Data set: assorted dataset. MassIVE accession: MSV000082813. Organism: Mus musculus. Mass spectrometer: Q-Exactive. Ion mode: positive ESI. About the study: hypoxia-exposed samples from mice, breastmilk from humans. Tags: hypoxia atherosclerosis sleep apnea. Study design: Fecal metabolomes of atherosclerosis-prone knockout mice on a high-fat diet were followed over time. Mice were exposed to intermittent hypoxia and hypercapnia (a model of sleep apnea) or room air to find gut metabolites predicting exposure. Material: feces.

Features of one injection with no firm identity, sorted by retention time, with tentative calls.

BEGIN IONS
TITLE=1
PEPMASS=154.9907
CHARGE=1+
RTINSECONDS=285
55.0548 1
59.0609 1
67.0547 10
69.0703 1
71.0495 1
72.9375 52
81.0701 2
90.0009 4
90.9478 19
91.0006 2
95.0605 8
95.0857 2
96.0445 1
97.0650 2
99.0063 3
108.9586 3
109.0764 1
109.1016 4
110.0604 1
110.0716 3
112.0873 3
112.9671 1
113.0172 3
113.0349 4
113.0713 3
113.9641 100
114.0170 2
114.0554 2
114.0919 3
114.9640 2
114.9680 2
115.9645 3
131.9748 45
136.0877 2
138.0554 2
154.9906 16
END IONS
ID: Likely inorganic or metal-containing ion.

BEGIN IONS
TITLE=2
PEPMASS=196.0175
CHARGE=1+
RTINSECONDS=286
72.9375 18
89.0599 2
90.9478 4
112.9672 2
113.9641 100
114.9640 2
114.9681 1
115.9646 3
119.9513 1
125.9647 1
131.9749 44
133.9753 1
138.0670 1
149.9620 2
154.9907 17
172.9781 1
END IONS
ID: Likely inorganic or metal-containing ion.

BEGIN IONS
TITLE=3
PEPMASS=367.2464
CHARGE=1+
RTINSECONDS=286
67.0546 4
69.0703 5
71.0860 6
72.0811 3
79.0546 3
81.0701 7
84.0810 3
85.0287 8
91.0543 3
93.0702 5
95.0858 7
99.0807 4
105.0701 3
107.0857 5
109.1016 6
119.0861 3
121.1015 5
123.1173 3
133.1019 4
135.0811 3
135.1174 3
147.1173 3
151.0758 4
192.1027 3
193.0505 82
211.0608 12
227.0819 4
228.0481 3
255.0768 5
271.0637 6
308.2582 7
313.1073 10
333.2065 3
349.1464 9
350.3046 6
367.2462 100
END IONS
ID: Tentative composition C19H36NaO5+. A better scan would help confirm this.
